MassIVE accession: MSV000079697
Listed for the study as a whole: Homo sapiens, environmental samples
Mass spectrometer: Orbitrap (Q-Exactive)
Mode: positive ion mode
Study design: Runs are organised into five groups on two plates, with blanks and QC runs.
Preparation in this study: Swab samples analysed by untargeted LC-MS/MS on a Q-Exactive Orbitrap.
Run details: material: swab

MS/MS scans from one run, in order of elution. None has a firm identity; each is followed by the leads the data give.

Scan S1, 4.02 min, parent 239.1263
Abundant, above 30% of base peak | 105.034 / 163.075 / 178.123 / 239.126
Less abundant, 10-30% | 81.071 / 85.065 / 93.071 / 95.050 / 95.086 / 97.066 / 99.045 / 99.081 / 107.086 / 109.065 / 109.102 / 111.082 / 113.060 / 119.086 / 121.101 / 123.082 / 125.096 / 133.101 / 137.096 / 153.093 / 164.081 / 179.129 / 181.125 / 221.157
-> Small ions: 107.086 C8H11+, 95.086 C7H11+, 81.071 C6H9+. No confident formula. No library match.

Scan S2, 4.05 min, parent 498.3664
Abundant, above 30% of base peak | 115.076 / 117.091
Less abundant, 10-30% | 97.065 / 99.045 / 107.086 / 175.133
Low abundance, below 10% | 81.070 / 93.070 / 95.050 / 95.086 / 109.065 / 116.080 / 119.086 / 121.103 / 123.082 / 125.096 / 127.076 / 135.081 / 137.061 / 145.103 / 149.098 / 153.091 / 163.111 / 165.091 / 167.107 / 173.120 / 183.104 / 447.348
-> C24H52NO9+; most likely C24H48O9 as [M+NH4]+. No structure assigned. (p = 0.90)

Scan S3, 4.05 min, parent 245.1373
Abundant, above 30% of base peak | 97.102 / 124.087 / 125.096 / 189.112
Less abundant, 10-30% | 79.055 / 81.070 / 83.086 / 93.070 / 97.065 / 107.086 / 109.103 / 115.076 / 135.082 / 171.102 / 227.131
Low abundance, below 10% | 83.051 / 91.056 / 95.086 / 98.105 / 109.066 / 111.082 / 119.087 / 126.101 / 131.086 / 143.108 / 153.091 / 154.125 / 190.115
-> Small ions: 124.087 C6H10N3+, 97.102 C7H13+, 83.086 C6H11+. Formula candidates: C12H21O5+, score 0.33. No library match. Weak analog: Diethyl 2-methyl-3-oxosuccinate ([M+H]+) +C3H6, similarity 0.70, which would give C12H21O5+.

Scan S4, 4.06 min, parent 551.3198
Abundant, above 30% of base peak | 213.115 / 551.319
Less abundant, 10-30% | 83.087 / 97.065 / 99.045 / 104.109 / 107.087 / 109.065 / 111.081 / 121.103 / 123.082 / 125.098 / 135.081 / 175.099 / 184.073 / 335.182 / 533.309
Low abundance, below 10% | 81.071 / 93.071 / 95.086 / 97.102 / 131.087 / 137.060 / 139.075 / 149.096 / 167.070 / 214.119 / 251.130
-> Neutral losses: H2O to 533.309. Small ions: 111.081 C7H11O+, 109.065 C7H9O+, 99.045 C5H7O2+. No confident formula. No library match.

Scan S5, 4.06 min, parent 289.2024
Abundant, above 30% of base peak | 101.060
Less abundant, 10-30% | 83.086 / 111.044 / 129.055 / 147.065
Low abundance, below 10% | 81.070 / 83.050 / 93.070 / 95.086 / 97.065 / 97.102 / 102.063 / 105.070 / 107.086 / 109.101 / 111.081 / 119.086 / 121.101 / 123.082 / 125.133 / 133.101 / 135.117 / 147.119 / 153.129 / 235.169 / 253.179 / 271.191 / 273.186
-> Main product ions: 147.065 C6H11O4+, 129.055 C6H9O3+, 111.044 C6H7O2+, 101.060 C5H9O2+. Tentatively 6-(9-hydroxynonoxy)-6-oxohexanoic acid, O=C(O)CCCCC(=O)OCCCCCCCCCO or a related isomer (C15H28O5, [M+H]+). (p = 0.50).
Structure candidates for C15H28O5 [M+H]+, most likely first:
  6-(9-hydroxynonoxy)-6-oxohexanoic acid, O=C(O)CCCCC(=O)OCCCCCCCCCO, p=0.37
  none of these, p=0.63

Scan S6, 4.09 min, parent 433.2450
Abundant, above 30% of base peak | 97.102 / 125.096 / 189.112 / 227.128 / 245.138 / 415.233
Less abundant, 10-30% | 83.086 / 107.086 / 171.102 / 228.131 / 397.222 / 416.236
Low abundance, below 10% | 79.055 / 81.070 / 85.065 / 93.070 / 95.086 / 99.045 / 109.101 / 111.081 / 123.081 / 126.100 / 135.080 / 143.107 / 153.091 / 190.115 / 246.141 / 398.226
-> Reads as magnesium adduct ion (MgC18H39N3O5S+). (p = 0.54)

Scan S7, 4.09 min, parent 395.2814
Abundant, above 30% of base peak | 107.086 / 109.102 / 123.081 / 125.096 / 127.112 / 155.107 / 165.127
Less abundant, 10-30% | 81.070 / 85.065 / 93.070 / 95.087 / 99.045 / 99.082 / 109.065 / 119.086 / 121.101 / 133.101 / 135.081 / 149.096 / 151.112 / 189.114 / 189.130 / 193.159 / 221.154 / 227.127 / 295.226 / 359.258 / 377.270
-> Small ions: 127.112 C8H15O+, 109.102 C8H13+, 107.086 C8H11+. No confident formula. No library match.

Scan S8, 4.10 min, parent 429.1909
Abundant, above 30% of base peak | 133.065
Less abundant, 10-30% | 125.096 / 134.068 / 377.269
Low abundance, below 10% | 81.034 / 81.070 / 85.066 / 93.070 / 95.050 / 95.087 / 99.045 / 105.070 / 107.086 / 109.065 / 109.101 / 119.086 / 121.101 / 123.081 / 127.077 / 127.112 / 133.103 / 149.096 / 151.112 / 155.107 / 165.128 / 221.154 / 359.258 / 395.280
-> Ion formula probably C24H29O7+. This scan alone may not settle the call. (p = 0.85)

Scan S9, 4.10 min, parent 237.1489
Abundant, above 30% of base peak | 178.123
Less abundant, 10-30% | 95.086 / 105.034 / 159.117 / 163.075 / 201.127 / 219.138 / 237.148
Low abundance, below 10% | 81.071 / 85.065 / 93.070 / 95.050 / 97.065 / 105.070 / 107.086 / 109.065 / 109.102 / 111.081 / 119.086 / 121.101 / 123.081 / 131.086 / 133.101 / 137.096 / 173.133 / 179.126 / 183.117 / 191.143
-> Neutral losses: H2O to 219.138, 2 H2O to 201.127. C14H21O3+; most likely C14H20O3 as [M+H]+. No structure assigned. (p = 0.92)

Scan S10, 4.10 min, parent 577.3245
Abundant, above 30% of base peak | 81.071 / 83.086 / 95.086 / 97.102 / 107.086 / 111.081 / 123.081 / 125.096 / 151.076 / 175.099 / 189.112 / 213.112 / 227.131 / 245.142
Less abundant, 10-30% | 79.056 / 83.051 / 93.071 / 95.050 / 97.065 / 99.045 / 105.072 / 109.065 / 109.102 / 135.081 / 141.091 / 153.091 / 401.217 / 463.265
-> Small ions: 111.081 C7H11O+, 107.086 C8H11+, 97.102 C7H13+. No confident formula. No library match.

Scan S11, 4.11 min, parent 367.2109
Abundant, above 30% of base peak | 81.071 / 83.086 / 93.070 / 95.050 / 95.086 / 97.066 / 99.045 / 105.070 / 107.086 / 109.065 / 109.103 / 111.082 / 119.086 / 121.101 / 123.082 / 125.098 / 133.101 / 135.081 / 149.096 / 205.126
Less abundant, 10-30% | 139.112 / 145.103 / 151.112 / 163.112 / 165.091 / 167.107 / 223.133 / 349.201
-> Neutral losses: H2O to 349.201. Small ions: 107.086 C8H11+, 99.045 C5H7O2+, 93.070 C7H9+. No confident formula. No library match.

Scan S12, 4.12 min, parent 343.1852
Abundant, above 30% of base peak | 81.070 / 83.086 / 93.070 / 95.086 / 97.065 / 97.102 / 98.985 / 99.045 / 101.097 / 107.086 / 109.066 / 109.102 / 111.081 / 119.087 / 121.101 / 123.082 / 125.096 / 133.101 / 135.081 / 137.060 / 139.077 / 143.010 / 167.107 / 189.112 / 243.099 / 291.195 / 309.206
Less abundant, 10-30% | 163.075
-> Small ions: 107.086 C8H11+, 95.086 C7H11+, 93.070 C7H9+. No confident formula. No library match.

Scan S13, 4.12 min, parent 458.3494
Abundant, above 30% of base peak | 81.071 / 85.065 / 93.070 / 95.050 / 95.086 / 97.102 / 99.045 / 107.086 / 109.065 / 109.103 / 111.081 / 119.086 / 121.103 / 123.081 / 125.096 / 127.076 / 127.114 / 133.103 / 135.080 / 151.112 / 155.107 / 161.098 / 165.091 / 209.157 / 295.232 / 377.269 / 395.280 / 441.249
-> Small ions: 107.086 C8H11+, 99.045 C5H7O2+, 93.070 C7H9+. Formula candidates: C25H48NO6+, score 0.09. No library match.

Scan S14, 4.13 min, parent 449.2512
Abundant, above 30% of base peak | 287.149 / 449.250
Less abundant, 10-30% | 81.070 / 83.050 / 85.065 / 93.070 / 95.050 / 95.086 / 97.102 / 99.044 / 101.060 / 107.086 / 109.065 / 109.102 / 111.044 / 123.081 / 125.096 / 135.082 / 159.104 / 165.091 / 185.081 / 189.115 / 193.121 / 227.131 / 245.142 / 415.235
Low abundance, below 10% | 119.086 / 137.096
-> C23H38NaO7+; most likely C23H38O7 as [M+Na]+. No structure assigned. This scan alone may not settle the call. (p = 0.72)

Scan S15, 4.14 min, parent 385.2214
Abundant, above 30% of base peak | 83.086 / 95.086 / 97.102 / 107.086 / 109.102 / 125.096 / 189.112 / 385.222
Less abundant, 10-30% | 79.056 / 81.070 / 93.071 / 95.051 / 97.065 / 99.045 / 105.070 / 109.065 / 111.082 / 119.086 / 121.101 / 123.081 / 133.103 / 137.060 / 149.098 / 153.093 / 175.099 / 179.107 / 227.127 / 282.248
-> Ion formula probably C20H33O7+. Another ion of the same compound would help confirm this. (p = 0.85)

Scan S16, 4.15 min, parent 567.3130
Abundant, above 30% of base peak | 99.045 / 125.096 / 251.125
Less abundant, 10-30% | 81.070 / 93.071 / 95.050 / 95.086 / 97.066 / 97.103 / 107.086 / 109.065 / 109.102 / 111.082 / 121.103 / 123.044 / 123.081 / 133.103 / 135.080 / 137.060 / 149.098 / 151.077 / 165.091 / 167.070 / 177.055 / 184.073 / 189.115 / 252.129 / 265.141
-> Small ions: 107.086 C8H11+, 99.045 C5H7O2+, 95.086 C7H11+. No confident formula. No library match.

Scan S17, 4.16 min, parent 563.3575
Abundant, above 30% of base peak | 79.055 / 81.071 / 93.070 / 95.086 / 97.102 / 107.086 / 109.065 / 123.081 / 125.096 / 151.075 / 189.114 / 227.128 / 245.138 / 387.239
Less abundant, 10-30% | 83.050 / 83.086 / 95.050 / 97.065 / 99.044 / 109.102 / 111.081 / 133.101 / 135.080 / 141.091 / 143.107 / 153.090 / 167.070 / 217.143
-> Ion formula probably C30H52NaO8+. Another ion of the same compound would help confirm this. (p = 0.56)

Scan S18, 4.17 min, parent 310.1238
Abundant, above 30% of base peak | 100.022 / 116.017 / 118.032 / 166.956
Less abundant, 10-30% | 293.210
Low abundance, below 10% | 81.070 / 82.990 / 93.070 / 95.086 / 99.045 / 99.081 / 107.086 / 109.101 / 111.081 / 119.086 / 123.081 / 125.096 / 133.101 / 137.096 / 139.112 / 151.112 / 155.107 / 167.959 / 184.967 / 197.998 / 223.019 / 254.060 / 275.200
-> Small ions: 151.112 C10H15O+, 139.112 C9H15O+, 95.086 C7H11+. No confident formula. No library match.

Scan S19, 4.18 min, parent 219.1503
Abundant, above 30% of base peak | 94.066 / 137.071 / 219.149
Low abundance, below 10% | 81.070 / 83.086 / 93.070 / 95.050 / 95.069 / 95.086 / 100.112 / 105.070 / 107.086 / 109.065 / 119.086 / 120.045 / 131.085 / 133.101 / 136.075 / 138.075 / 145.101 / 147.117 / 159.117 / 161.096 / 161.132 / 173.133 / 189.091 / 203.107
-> [M+H]+ of C13H18N2O, probably 1-cyclohexyl-3-phenylurea, O=C(Nc1ccccc1)NC1CCCCC1. Likely class: Benzene and substituted derivatives. (p = 0.76).
Structure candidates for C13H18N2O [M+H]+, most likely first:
  1-cyclohexyl-3-phenylurea, O=C(Nc1ccccc1)NC1CCCCC1, p=0.76
  none of these, p=0.24
